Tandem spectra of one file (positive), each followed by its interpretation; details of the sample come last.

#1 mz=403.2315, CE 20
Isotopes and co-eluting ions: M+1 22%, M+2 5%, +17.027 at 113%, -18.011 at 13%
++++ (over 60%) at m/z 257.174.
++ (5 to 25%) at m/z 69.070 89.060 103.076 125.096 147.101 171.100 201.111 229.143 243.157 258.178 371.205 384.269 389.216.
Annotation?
Tentative composition C20H35O8+. Estimated probability 0.54. tR 2.3 min.
Assigned peaks: 69.070 = C5H9+; 89.060 = C4H9O2+; 103.076 = C5H11O2+; 125.096 = C8H13O+; 147.101 = C7H15O3+; 171.100 = C9H15O3+; 201.111 = C10H17O4+; 229.143 = C12H21O4+ (loss of C8H14O4); 243.157 = C13H23O4+ (loss of C7H12O4); 257.174 = C14H25O4+ (loss of C6H10O4); 371.205 = C19H31O7+ (loss of CH4O); 389.216 = C19H33O8+ (loss of CH2)
Candidates for C20H34O8 [M+H]+, with the chance of each: CC(C)(COC(=O)CCCCCCCC(=O)O)COC(=O)CCCCC(=O)O (in silico) (0.12); other (0.88)

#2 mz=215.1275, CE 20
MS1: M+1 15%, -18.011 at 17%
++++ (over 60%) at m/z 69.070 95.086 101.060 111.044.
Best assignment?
Likely formula C11H18O4 ([M+H]+, ion C11H19O4+). A better scan would help confirm this. Estimated probability 0.83. tR 2.5 min.
Assigned peaks: 69.070 = C5H9+ (loss of C6H10O4); 95.086 = C7H11+ (loss of C4H8O4); 101.060 = C5H9O2+ (loss of C6H10O2); 111.044 = C6H7O2+ (loss of C5H12O2)
Candidates for C11H18O4 [M+H]+, with the chance of each: 3,3-dimethyl-1,5-dioxacycloundecane-6,11-dione, CC1(C)COC(=O)CCCCC(=O)OC1 (0.17); 1,7-dioxacyclotridecane-8,13-dione, O=C1CCCCC(=O)OCCCCCO1 (0.13); other (0.70)

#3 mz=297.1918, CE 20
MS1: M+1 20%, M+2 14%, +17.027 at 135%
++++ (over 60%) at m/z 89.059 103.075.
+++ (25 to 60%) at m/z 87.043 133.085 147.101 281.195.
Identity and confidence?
[M+H]+ of C13H28O7; best candidate, uncertain: hexaethylene glycol monomethyl ether, COCCOCCOCCOCCOCCOCCO. Likely class: Organooxygen compounds. Estimated probability 0.64. tR 2.5 min.
Assigned peaks: 87.043 = C4H7O2+; 89.059 = C4H9O2+; 103.075 = C5H11O2+ (loss of C8H18O5); 133.085 = C6H13O3+ (loss of C7H16O4); 147.101 = C7H15O3+ (loss of C6H14O4)
Candidates for C13H28O7 [M+H]+, with the chance of each: hexaethylene glycol monomethyl ether, COCCOCCOCCOCCOCCOCCO (0.64); other (0.36)

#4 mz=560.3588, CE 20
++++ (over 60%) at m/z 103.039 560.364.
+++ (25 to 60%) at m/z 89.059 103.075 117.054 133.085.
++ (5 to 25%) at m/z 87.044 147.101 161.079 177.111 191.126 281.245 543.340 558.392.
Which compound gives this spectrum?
Tentative composition C25H54NO12+. Estimated probability 0.69. tR 2.4 min.
Assigned peaks: 87.044 = C4H7O2+; 89.059 = C4H9O2+; 103.039 = C4H7O3+; 103.075 = C5H11O2+; 117.054 = C5H9O3+; 133.085 = C6H13O3+; 147.101 = C7H15O3+; 161.079 = C7H13O4+; 177.111 = C8H17O4+; 191.126 = C9H19O4+; 281.245 = C18H33O2+; 543.340 = C25H51O12+ (loss of NH3); 560.364 = C25H54NO12+ (precursor)
Candidates for C25H50O12 [M+NH4]+, with the chance of each: CCCCOCCOCCOCCOCCOCCOCCOCCOCCOCCOCC(=O)OC (0.19); COCCOCCOCCOCCOCCOCCOCCOCCOCCOCC(=O)OC(C)(C)C (0.18); other (0.63)

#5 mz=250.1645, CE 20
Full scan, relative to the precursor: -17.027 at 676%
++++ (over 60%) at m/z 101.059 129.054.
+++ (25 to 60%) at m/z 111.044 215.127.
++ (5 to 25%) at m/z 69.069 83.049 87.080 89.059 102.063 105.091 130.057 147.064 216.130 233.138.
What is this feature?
[M+NH4]+ of C11H20O5; best candidate, uncertain: neopentyl glycol adipate, CC(C)(CO)COC(=O)CCCCC(=O)O. Likely class: Hydroxy acids and derivatives. Estimated probability 0.62. tR 2.5 min.
Assigned peaks: 69.069 = C5H9+ (loss of C6H15NO5); 83.049 = C5H7O+ (loss of C6H17NO4); 87.080 = C5H11O+ (loss of C6H13NO4); 89.059 = C4H9O2+ (loss of C7H15NO3); 101.059 = C5H9O2+ (loss of C6H15NO3); 105.091 = C5H13O2+ (loss of C6H11NO3); 111.044 = C6H7O2+ (loss of C5H17NO3); 129.054 = C6H9O3+ (loss of C5H15NO2); 147.064 = C6H11O4+ (loss of C5H13NO); 215.127 = C11H19O4+ (loss of H2O + NH3); 233.138 = C11H21O5+ (loss of NH3)
Candidates for C11H20O5 [M+NH4]+, with the chance of each: neopentyl glycol adipate, CC(C)(CO)COC(=O)CCCCC(=O)O (0.62); 6-(2-hydroxypentoxy)-6-oxohexanoic acid, CCCC(O)COC(=O)CCCCC(=O)O (0.04); 6-(3-hydroxypentoxy)-6-oxohexanoic acid, CCC(O)CCOC(=O)CCCCC(=O)O (0.04); 6-(5-hydroxypentoxy)-6-oxohexanoic acid, O=C(O)CCCCC(=O)OCCCCCO (0.03); other (0.27)

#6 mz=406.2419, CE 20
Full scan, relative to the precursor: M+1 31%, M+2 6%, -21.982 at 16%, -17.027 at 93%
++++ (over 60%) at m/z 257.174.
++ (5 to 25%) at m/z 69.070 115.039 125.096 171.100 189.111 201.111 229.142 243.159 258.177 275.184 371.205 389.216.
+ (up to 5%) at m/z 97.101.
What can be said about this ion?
Tentative composition C19H36NO8+. Estimated probability 0.59. tR 2.3 min.
Assigned peaks: 69.070 = C5H9+; 115.039 = C5H7O3+; 125.096 = C8H13O+; 171.100 = C9H15O3+; 189.111 = C9H17O4+; 201.111 = C10H17O4+; 229.142 = C12H21O4+ (loss of C7H15NO4); 243.159 = C13H23O4+ (loss of C6H13NO4); 257.174 = C14H25O4+ (loss of C5H11NO4); 275.184 = C14H27O5+ (loss of C5H9NO3); 371.205 = C19H31O7+ (loss of H2O + NH3); 389.216 = C19H33O8+ (loss of NH3)
Candidates for C19H32O8 [M+NH4]+, with the chance of each: CC(C)(COC(=O)CCCCCCCC(=O)O)COC(=O)CCCC(=O)O (in silico) (0.20); other (0.80)

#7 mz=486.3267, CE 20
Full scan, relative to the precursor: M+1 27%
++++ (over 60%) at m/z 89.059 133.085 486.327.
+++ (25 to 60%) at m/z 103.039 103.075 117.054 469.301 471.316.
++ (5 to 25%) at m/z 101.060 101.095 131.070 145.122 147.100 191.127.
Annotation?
Tentative composition C22H48NO10+. This spectrum alone may not be enough to confirm it. Estimated probability 0.65. tR 2.4 min.
Assigned peaks: 89.059 = C4H9O2+; 101.060 = C5H9O2+; 101.095 = C6H13O+; 103.039 = C4H7O3+; 103.075 = C5H11O2+; 117.054 = C5H9O3+; 131.070 = C6H11O3+; 133.085 = C6H13O3+; 145.122 = C8H17O2+; 147.100 = C7H15O3+; 191.127 = C9H19O4+; 469.301 = C22H45O10+ (loss of NH3); 486.327 = C22H48NO10+ (precursor)

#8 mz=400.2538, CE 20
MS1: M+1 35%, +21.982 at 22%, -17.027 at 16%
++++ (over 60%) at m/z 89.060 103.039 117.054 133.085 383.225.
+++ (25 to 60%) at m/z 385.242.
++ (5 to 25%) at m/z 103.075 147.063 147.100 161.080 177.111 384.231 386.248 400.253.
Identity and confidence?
Tentative composition C17H38NO9+. Estimated probability 0.63. tR 2.6 min.
Assigned peaks: 89.060 = C4H9O2+; 103.039 = C4H7O3+; 103.075 = C5H11O2+; 117.054 = C5H9O3+; 133.085 = C6H13O3+; 147.063 = C6H11O4+; 147.100 = C7H15O3+; 161.080 = C7H13O4+; 177.111 = C8H17O4+; 383.225 = C17H35O9+ (loss of NH3); 400.253 = C17H38NO9+ (precursor)
Candidates for C17H34O9 [M+NH4]+, with the chance of each: CCOCCOCCOCCOCCOCCOCCOCC(=O)OC (0.18); CCOC(=O)COCCOCCOCCOCCOCCOCCOC (0.06); other (0.76)

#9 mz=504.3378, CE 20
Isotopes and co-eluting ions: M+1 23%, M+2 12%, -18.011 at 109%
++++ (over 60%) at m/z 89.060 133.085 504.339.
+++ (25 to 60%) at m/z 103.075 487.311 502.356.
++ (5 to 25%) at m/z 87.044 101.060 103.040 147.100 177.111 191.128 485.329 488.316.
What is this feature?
Tentative composition C22H50NO11+. This spectrum alone may not be enough to confirm it. Estimated probability 0.81. tR 2.4 min.
Assigned peaks: 87.044 = C4H7O2+; 89.060 = C4H9O2+; 101.060 = C5H9O2+; 103.040 = C4H7O3+; 103.075 = C5H11O2+; 133.085 = C6H13O3+; 147.100 = C7H15O3+; 177.111 = C8H17O4+; 191.128 = C9H19O4+; 487.311 = C22H47O11+ (loss of NH3); 504.339 = C22H50NO11+ (precursor)

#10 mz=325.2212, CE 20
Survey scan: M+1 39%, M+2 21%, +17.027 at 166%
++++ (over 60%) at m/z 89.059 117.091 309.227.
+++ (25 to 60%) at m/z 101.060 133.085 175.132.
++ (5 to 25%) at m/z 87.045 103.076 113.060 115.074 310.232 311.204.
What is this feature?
Likely formula C15H32O7 ([M+H]+, ion C15H33O7+). Likely class: Organooxygen compounds. Estimated probability 0.79. tR 2.2 min.
Assigned peaks: 87.045 = C4H7O2+; 89.059 = C4H9O2+; 101.060 = C5H9O2+; 103.076 = C5H11O2+; 113.060 = C6H9O2+; 115.074 = C6H11O2+; 117.091 = C6H13O2+; 133.085 = C6H13O3+ (loss of C9H20O4); 175.132 = C9H19O3+ (loss of C6H14O4); 311.204 = C14H31O7+ (loss of CH2)

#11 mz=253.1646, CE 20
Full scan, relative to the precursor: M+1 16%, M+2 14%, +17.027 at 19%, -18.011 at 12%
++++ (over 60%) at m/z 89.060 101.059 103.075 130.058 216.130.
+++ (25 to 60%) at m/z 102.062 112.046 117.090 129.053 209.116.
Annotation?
Likely formula C11H24O6 ([M+H]+, ion C11H25O6+). A better scan would help confirm this. Estimated probability 0.77. tR 2.5 min.
Assigned peaks: 89.060 = C4H9O2+ (loss of C7H16O4); 101.059 = C5H9O2+ (loss of C6H16O4); 103.075 = C5H11O2+ (loss of C6H14O4); 117.090 = C6H13O2+ (loss of C5H12O4); 129.053 = C6H9O3+ (loss of C5H16O3)
Candidates for C11H24O6 [M+H]+, with the chance of each: COCCOCCOCOCCOCCOC (0.19); 2,5,8,11,14-Pentaoxahexadecan-16-ol, COCCOCCOCCOCCOCCO (0.04); other (0.77)

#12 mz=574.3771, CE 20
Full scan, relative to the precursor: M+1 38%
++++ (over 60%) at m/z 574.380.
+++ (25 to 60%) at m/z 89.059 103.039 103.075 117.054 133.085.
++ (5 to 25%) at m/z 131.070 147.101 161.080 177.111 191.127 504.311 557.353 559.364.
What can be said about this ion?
Likely formula C26H52O12 ([M+NH4]+, ion C26H56NO12+). A better scan would help confirm this. Estimated probability 0.92. tR 2.4 min.
Assigned peaks: 89.059 = C4H9O2+; 103.039 = C4H7O3+; 103.075 = C5H11O2+; 117.054 = C5H9O3+; 131.070 = C6H11O3+; 133.085 = C6H13O3+; 147.101 = C7H15O3+; 161.080 = C7H13O4+; 177.111 = C8H17O4+; 191.127 = C9H19O4+; 504.311 = C25H46NO9+ (loss of CH10O3); 557.353 = C26H53O12+ (loss of NH3); 574.380 = C26H56NO12+ (precursor)
Candidates for C26H52O12 [M+NH4]+, with the chance of each: COCCOCCOCCOCCOCCOCCOCCOCCOCCOCCC(=O)OC(C)(C)C (0.06); CCOCCOCCOCCOCCOCCOCCOCCOCCOCCOCC(=O)OC(C)(C)C (0.04); CCCCOCCOCCOCCOCCOCCOCCOCCOCCOCCOCCC(=O)OC (0.03); other (0.87)

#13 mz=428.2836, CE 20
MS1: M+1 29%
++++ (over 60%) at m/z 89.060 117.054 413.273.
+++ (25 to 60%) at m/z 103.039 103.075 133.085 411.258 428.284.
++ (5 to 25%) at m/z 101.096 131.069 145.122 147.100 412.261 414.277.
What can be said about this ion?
Tentative composition C19H42NO9+. This spectrum alone may not be enough to confirm it. Estimated probability 0.61. tR 2.4 min.
Assigned peaks: 89.060 = C4H9O2+; 101.096 = C6H13O+; 103.039 = C4H7O3+; 103.075 = C5H11O2+; 117.054 = C5H9O3+; 131.069 = C6H11O3+; 133.085 = C6H13O3+; 145.122 = C8H17O2+; 147.100 = C7H15O3+; 411.258 = C19H39O9+ (loss of NH3); 428.284 = C19H42NO9+ (precursor)

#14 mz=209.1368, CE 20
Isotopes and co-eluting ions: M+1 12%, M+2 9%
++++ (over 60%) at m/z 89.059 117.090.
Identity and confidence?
Tentative composition C9H21O5+. Estimated probability 0.81. tR 2.6 min.
Assigned peaks: 89.059 = C4H9O2+ (loss of C5H12O3); 117.090 = C6H13O2+ (loss of C3H8O3)

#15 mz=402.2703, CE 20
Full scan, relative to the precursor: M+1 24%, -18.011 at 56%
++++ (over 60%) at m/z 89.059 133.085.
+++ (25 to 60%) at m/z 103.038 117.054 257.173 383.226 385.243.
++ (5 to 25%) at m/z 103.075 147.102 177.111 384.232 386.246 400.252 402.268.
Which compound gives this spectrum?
[M+NH4]+ of C17H36O9, probably COCCOCCOCCOCCOCCOCCOCCOCCO. Likely class: Organooxygen compounds. A better scan would help confirm this. Estimated probability 0.72. tR 2.6 min.
Assigned peaks: 89.059 = C4H9O2+; 103.038 = C4H7O3+; 103.075 = C5H11O2+; 117.054 = C5H9O3+; 133.085 = C6H13O3+; 147.102 = C7H15O3+; 177.111 = C8H17O4+; 257.173 = C14H25O4+ (loss of C3H15NO5); 385.243 = C17H37O9+ (loss of NH3); 402.268 = C17H40NO9+ (precursor)
Candidates for C17H36O9 [M+NH4]+, with the chance of each: COCCOCCOCCOCCOCCOCCOCCOCCO (0.72); other (0.28)

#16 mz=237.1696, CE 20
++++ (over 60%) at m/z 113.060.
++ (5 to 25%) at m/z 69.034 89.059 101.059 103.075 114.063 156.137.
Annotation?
Tentative composition C11H25O5+. Estimated probability 0.53. tR 2.2 min.
Assigned peaks: 69.034 = C4H5O+ (loss of C7H20O4); 89.059 = C4H9O2+ (loss of C7H16O3); 101.059 = C5H9O2+ (loss of C6H16O3); 103.075 = C5H11O2+ (loss of C6H14O3); 113.060 = C6H9O2+ (loss of C5H16O3)

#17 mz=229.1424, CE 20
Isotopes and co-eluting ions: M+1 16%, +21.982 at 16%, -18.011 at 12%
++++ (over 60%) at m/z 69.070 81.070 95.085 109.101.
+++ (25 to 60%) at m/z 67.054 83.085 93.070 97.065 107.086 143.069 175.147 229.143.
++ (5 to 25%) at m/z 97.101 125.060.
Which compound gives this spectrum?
Likely formula C12H20O4 ([M+H]+, ion C12H21O4+). A better scan would help confirm this. Estimated probability 0.82. tR 2.4 min.
Assigned peaks: 67.054 = C5H7+ (loss of C7H14O4); 69.070 = C5H9+ (loss of C7H12O4); 81.070 = C6H9+ (loss of C6H12O4); 83.085 = C6H11+ (loss of C6H10O4); 93.070 = C7H9+ (loss of C5H12O4); 95.085 = C7H11+ (loss of C5H10O4); 97.065 = C6H9O+ (loss of C6H12O3); 97.101 = C7H13+ (loss of C5H8O4); 107.086 = C8H11+ (loss of C4H10O4); 109.101 = C8H13+ (loss of C4H8O4); 125.060 = C7H9O2+ (loss of C5H12O2); 143.069 = C7H11O3+ (loss of C5H10O); 229.143 = C12H21O4+ (precursor)

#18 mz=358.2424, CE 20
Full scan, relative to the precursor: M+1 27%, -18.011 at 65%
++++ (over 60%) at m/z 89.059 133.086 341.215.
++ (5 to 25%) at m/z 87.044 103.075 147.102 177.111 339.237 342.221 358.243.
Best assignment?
[M+NH4]+ of C15H32O8, probably COCCOCCOCCOCCOCCOCCOCCO. Likely class: Organooxygen compounds. Estimated probability 0.75. tR 2.5 min.
Assigned peaks: 87.044 = C4H7O2+; 89.059 = C4H9O2+; 103.075 = C5H11O2+; 133.086 = C6H13O3+; 147.102 = C7H15O3+; 177.111 = C8H17O4+ (loss of C7H19NO4); 341.215 = C15H33O8+ (loss of NH3); 358.243 = C15H36NO8+ (precursor)
Candidates for C15H32O8 [M+NH4]+, with the chance of each: COCCOCCOCCOCCOCCOCCOCCO (0.75); other (0.25)

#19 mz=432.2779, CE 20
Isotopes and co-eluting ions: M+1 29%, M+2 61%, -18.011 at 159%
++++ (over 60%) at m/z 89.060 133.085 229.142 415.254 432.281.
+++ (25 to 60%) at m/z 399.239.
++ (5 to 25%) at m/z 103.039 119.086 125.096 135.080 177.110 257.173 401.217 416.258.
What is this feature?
[M+NH4]+ of C18H38O10, probably Nonaethylene glycol, OCCOCCOCCOCCOCCOCCOCCOCCOCCO. A better scan would help confirm this. Estimated probability 0.72. tR 2.6 min.
Assigned peaks: 89.060 = C4H9O2+; 103.039 = C4H7O3+; 119.086 = C9H11+; 125.096 = C8H13O+; 133.085 = C6H13O3+; 135.080 = C9H11O+; 177.110 = C8H17O4+; 229.142 = C12H21O4+; 415.254 = C18H39O10+ (loss of NH3); 432.281 = C18H42NO10+ (precursor)
Candidates for C18H38O10 [M+NH4]+, with the chance of each: Nonaethylene glycol, OCCOCCOCCOCCOCCOCCOCCOCCOCCO (0.72); other (0.28)

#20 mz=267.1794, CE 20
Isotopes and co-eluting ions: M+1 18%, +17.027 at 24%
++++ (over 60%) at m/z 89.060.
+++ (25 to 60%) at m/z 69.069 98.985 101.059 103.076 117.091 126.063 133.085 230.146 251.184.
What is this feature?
Likely formula C12H26O6 ([M+H]+, ion C12H27O6+). Estimated probability 0.75. tR 2.4 min.
Assigned peaks: 69.069 = C5H9+ (loss of C7H18O6); 89.060 = C4H9O2+ (loss of C8H18O4); 101.059 = C5H9O2+ (loss of C7H18O4); 103.076 = C5H11O2+ (loss of C7H16O4); 117.091 = C6H13O2+ (loss of C6H14O4); 133.085 = C6H13O3+ (loss of C6H14O3)

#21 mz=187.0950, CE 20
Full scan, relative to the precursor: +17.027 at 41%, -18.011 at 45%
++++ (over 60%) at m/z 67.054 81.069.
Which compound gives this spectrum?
Composition C9H15O4+; not identified further. A better scan would help confirm this. Estimated probability 0.91. tR 2.6 min.
Assigned peaks: 67.054 = C5H7+ (loss of C4H8O4); 81.069 = C6H9+ (loss of C3H6O4)
Candidates for C9H14O4 [M+H]+, with the chance of each: Gabapentin Related Compound E, O=C(O)CC1(C(=O)O)CCCCC1 (0.05); 1,1-Cyclopentanediacetic acid, O=C(O)CC1(CC(=O)O)CCCC1 (0.05); other (0.90)

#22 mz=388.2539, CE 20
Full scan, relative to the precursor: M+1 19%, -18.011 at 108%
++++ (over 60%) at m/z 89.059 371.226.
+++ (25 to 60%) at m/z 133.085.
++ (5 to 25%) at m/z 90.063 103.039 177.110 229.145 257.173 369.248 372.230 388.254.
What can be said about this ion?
[M+NH4]+ of C16H34O9, probably Octaethylene glycol, OCCOCCOCCOCCOCCOCCOCCOCCO. Likely class: Organooxygen compounds. Estimated probability 0.90. tR 2.6 min.
Assigned peaks: 89.059 = C4H9O2+; 103.039 = C4H7O3+; 133.085 = C6H13O3+; 177.110 = C8H17O4+; 257.173 = C14H25O4+ (loss of C2H13NO5); 371.226 = C16H35O9+ (loss of NH3); 388.254 = C16H38NO9+ (precursor)
Candidates for C16H34O9 [M+NH4]+, with the chance of each: Octaethylene glycol, OCCOCCOCCOCCOCCOCCOCCOCCO (0.90); other (0.10)

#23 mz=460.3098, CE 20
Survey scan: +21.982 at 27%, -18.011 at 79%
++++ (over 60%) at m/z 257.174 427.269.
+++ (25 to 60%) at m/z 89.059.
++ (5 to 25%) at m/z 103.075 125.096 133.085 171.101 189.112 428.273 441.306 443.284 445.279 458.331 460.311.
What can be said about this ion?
Tentative composition C20H46NO10+. Much of the strong signal is not assigned to this ion. tR 2.3 min.

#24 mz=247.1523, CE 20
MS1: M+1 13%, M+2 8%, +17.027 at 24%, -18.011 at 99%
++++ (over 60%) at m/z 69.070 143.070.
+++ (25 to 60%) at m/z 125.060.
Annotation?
[M+H]+ of C12H22O5; best candidate, uncertain: 9-(3-hydroxypropoxy)-9-oxononanoic acid, O=C(O)CCCCCCCC(=O)OCCCO. A better scan would help confirm this. Estimated probability 0.57. tR 2.3 min.
Assigned peaks: 69.070 = C5H9+ (loss of C7H14O5); 125.060 = C7H9O2+ (loss of C5H14O3); 143.070 = C7H11O3+ (loss of C5H12O2)
Candidates for C12H22O5 [M+H]+, with the chance of each: 9-(3-hydroxypropoxy)-9-oxononanoic acid, O=C(O)CCCCCCCC(=O)OCCCO (0.57); other (0.43)

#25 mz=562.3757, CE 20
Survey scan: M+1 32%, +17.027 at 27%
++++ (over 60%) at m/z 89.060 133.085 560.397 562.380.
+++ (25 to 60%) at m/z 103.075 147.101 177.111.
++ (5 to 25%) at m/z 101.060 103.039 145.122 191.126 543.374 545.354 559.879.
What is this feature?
Likely formula C25H52O12 ([M+NH4]+, ion C25H56NO12+). Likely class: Organooxygen compounds. A better scan would help confirm this. Estimated probability 0.92. tR 2.3 min.
Assigned peaks: 89.060 = C4H9O2+; 101.060 = C5H9O2+; 103.039 = C4H7O3+; 103.075 = C5H11O2+; 133.085 = C6H13O3+; 145.122 = C8H17O2+; 147.101 = C7H15O3+; 177.111 = C8H17O4+; 191.126 = C9H19O4+; 545.354 = C25H53O12+ (loss of NH3); 562.380 = C25H56NO12+ (precursor)
Candidates for C25H52O12 [M+NH4]+, with the chance of each: CC(C)OCCOCCOCCOCCOCCOCCOCCOCCOCCOCCOCCO (0.05); CCOCCOCCOCCOCCOCCOCCOCCOCCOCCOCCOCCOC (0.04); CC(COCCOCCOCCOCCOCCO)OCC(C)OCC(C)OCCOCCOCCO (in silico) (0.04); other (0.87)

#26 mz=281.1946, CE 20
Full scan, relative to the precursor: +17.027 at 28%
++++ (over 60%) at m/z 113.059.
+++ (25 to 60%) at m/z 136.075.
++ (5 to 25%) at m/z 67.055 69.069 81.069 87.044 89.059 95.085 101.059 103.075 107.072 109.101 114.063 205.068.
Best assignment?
Likely formula C13H28O6 ([M+H]+, ion C13H29O6+). This ion alone may not settle the call. Estimated probability 0.74. tR 2.2 min.
Assigned peaks: 67.055 = C5H7+; 69.069 = C5H9+; 81.069 = C6H9+; 87.044 = C4H7O2+ (loss of C9H22O4); 89.059 = C4H9O2+ (loss of C9H20O4); 95.085 = C7H11+ (loss of C6H18O6); 101.059 = C5H9O2+ (loss of C8H20O4); 103.075 = C5H11O2+ (loss of C8H18O4); 109.101 = C8H13+ (loss of C5H16O6); 113.059 = C6H9O2+ (loss of C7H20O4)

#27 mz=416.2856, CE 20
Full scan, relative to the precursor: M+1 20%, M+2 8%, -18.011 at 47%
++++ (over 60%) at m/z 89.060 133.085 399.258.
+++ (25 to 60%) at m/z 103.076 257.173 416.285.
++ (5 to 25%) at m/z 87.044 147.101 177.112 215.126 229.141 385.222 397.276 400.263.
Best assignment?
Likely formula C18H38O9 ([M+NH4]+, ion C18H42NO9+). Likely class: Organooxygen compounds. A better scan would help confirm this. Estimated probability 0.92. tR 2.4 min.
Assigned peaks: 87.044 = C4H7O2+; 89.060 = C4H9O2+; 103.076 = C5H11O2+; 133.085 = C6H13O3+; 147.101 = C7H15O3+; 177.112 = C8H17O4+; 215.126 = C11H19O4+; 399.258 = C18H39O9+ (loss of NH3); 416.285 = C18H42NO9+ (precursor)
Candidates for C18H38O9 [M+NH4]+, with the chance of each: CC(O)COC(C)COCCOCCOCCOCCOCCOCCO (in silico) (0.12); COCCOCCOCCOCCOCCOCCOCCOCCCO (0.05); COCCOCCOCCOCCOCCOCCOCCOCCOC (0.04); other (0.79)

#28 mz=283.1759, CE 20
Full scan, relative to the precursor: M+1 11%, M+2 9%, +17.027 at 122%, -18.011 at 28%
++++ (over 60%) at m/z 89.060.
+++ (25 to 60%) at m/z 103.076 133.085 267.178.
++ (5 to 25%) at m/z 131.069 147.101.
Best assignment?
[M+H]+ of C12H26O7, probably Hexaethylene glycol, OCCOCCOCCOCCOCCOCCO. Likely class: Organooxygen compounds. Estimated probability 0.74. tR 2.6 min.
Assigned peaks: 89.060 = C4H9O2+ (loss of C8H18O5); 103.076 = C5H11O2+ (loss of C7H16O5); 131.069 = C6H11O3+ (loss of C6H16O4); 133.085 = C6H13O3+ (loss of C6H14O4); 147.101 = C7H15O3+ (loss of C5H12O4)
Candidates for C12H26O7 [M+H]+, with the chance of each: Hexaethylene glycol, OCCOCCOCCOCCOCCOCCO (0.74); COCCOCCOCCOCCOCCOCO (0.12); other (0.14)

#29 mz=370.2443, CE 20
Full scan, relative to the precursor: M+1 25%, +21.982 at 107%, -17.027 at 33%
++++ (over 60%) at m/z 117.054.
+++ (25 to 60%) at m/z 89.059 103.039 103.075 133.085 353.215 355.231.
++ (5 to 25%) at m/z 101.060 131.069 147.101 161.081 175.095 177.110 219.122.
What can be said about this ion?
Likely formula C16H32O8 ([M+NH4]+, ion C16H36NO8+). A better scan would help confirm this. Estimated probability 0.90. tR 2.6 min.
Assigned peaks: 89.059 = C4H9O2+; 101.060 = C5H9O2+; 103.039 = C4H7O3+; 103.075 = C5H11O2+; 117.054 = C5H9O3+; 131.069 = C6H11O3+; 133.085 = C6H13O3+; 147.101 = C7H15O3+; 161.081 = C7H13O4+; 175.095 = C8H15O4+ (loss of C8H21NO4); 177.110 = C8H17O4+ (loss of C8H19NO4); 353.215 = C16H33O8+ (loss of NH3)

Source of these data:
Organism: Homo sapiens
Mass spectrometer: Bruker Impact II QqTOF
Study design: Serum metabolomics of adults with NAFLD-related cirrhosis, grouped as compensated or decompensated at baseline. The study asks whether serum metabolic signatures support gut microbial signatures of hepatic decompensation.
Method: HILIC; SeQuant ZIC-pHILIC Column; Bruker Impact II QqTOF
Clinical group: decompensated NAFLD-related cirrhosis
Material: serum
Run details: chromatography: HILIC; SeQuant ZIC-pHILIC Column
Project: Cirrhosis-related metabolomics study
